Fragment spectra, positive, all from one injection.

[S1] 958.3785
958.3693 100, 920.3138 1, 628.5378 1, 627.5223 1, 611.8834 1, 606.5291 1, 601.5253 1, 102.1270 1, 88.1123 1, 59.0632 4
By mass alone: 102.1270 C6H16N+, 88.1123 C5H14N+. Observed at 627 s.

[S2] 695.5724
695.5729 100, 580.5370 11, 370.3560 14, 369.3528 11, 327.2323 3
Tentatively the lipid CE 20:4 (C47H76O2, [M+Na]+). (p = 0.51). Observed at 661 s.
Peak formulas, by exact mass: m/z 327.2323 C22H31O2+; m/z 369.3528 C27H45+; m/z 695.5729 precursor

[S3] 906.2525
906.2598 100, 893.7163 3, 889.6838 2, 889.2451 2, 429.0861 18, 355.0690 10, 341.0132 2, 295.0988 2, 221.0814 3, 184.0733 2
Likely siloxane background ion. A better scan would help confirm this. (p = 0.93). Observed at 561 s.

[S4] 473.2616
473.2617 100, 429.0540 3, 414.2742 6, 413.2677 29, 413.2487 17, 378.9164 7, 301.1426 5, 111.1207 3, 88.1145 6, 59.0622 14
Not annotated. Observed at 696 s.

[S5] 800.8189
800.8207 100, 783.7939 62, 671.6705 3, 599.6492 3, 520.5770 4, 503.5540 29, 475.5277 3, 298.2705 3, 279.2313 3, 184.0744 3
Ion formula probably C54H106NO2+. (p = 0.59). Observed at 721 s.
Peak formulas, by exact mass: m/z 279.2313 C18H31O2+; m/z 503.5540 C36H71+; m/z 599.6492 C43H83+; m/z 671.6705 C46H87O2+; m/z 783.7939 C54H103O2+ loss of NH3; m/z 800.8207 precursor

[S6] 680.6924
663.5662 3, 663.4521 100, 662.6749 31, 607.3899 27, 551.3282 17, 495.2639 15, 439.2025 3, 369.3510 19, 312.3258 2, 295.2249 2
The ion is C44H90NO3+. Observed at 563 s.

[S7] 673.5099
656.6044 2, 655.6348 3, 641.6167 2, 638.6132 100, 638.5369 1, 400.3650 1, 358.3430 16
Likely inorganic or metal-containing ion. A better scan would help confirm this. (p = 0.78). Observed at 554 s.

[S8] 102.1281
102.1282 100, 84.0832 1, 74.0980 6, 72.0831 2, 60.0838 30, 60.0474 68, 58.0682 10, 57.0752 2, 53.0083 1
Ion formula probably C6H16N+. Observed at 679 s.

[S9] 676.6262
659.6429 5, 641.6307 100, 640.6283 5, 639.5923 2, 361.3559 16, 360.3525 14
Likely inorganic or metal-containing ion. (p = 0.80). Observed at 554 s.

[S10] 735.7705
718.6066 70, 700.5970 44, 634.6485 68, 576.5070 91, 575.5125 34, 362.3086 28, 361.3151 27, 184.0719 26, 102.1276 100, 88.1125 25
By mass alone: 102.1276 C6H16N+, 88.1125 C5H14N+. Observed at 540 s.

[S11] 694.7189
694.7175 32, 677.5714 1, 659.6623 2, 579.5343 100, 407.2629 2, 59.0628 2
Likely inorganic or metal-containing ion. A better scan would help confirm this. (p = 0.65). Observed at 559 s.

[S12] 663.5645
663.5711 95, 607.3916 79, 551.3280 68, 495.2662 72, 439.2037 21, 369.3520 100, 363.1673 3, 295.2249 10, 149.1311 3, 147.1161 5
C45H75O3+; most likely C45H74O3 as [M+H]+. No structure assigned. Observed at 597 s.

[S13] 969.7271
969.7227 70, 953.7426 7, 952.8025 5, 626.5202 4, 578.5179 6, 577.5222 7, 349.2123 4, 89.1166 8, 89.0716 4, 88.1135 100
Ion formula probably C61H102KO6+. This ion alone may not settle the call. Observed at 620 s.

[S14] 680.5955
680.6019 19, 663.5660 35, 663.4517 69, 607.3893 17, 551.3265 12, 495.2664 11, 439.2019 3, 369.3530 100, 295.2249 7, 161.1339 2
The ion is C45H78NO3+. This ion alone may not settle the call. Observed at 598 s.

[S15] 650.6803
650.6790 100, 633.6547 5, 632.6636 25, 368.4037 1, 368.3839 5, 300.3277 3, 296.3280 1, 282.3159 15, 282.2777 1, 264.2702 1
C43H88NO2+; most likely C43H87NO2 as [M+H]+. No structure assigned. Observed at 564 s.

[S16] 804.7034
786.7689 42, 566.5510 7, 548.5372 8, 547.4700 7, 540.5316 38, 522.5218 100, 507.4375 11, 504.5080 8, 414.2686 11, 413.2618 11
The ion is C50H94NO6+. A better scan would help confirm this. Observed at 585 s.

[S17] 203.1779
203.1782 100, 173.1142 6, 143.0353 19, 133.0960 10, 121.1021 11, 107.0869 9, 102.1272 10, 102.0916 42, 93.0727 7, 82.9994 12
Ion formula probably C15H23+. The call may need more than this one scan. Observed at 641 s.

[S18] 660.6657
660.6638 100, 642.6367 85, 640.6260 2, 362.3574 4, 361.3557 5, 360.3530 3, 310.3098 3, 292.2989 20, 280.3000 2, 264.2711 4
Ion formula probably C44H86NO2+. A better scan would help confirm this. Observed at 554 s.

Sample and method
Organism: Homo sapiens
Sample metadata: neuropathy: absent; clinical group: diabetic; method: reversed-phase LC-MS positive mode QTOF; material: plasma
Dataset: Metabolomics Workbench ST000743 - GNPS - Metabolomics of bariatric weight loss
Keywords: Metabolomics Workbench, ST000743, MS analysis
